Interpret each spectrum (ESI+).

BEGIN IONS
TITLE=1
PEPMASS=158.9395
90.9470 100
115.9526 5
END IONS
Reads as inorganic or metal-containing ion. Confidence 0.65. RT = 618 s

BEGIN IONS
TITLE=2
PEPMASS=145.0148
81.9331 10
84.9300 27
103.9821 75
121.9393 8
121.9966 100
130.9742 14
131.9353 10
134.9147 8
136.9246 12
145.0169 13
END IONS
Reads as inorganic or metal-containing ion. Confidence 0.65. RT = 231 s

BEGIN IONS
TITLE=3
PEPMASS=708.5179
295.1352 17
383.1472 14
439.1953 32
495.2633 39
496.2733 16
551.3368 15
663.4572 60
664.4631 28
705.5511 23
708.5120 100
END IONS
Losses from the precursor: C2H7N to 663.4572. RT = 602 s

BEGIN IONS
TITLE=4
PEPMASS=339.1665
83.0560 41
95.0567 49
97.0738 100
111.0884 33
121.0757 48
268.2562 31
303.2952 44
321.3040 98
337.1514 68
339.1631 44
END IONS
Fragments with one fitting formula: 121.0757 C7H9N2+. RT = 568 s

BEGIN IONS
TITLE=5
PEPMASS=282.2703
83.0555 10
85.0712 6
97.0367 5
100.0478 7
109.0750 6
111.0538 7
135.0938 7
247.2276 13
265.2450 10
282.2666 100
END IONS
No confident match or formula. RT = 430 s

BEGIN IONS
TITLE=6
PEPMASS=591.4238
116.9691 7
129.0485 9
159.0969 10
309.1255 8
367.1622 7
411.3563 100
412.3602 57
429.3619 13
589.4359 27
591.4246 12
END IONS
Losses from the precursor: C6H12O6 to 411.3563. RT = 425 s

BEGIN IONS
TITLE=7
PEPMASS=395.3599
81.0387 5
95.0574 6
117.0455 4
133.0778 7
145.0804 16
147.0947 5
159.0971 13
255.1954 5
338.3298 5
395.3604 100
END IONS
Not annotated. RT = 495 s

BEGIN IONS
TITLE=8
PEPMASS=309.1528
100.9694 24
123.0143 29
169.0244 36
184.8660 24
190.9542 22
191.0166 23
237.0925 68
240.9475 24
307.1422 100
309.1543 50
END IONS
Unassigned. RT = 625 s

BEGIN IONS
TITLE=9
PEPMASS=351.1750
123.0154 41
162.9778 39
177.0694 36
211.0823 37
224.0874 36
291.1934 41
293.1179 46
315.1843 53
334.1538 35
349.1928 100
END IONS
No confident match or formula. RT = 592 s

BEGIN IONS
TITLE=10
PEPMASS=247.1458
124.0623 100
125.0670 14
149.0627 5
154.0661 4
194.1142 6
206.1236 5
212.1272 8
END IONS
Formula candidates: C14H19N2O2+ 0.09. RT = 422 s

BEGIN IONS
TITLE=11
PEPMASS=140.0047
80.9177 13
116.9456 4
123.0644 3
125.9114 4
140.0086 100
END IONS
Reads as inorganic or metal-containing ion. Confidence 0.65. RT = 570 s

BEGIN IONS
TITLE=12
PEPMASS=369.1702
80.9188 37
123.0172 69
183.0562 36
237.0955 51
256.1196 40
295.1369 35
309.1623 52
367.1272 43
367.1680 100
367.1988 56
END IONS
Unknown. RT = 630 s

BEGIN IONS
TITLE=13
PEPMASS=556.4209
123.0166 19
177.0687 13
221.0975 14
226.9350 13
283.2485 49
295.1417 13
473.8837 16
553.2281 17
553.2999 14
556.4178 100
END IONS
Unknown. RT = 509 s

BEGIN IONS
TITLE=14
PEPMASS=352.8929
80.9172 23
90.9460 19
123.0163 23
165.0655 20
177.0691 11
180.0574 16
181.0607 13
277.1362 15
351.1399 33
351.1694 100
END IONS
Tentative composition C10H6Cl4NaO4+. Some main peaks are unassigned, so the spectrum may be mixed. RT = 606 s

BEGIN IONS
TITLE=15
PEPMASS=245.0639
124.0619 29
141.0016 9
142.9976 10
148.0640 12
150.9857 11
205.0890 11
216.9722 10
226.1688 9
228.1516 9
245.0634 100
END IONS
Fragments with one fitting formula: 142.9976 C5H3O5+. RT = 269 s

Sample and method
Instrument: maXis
Study design: Evaluation of a fecal sampling kit by LC-MS, comparing swab storage solutions of 95% versus 100% ethanol. Kit components (swabs, solutions) and solvents were run as blanks alongside human fecal swab samples.
Run type: blank
Study: 20200205 FecalKit LCMS Evaluation
Keywords: fecal, swabs
Repository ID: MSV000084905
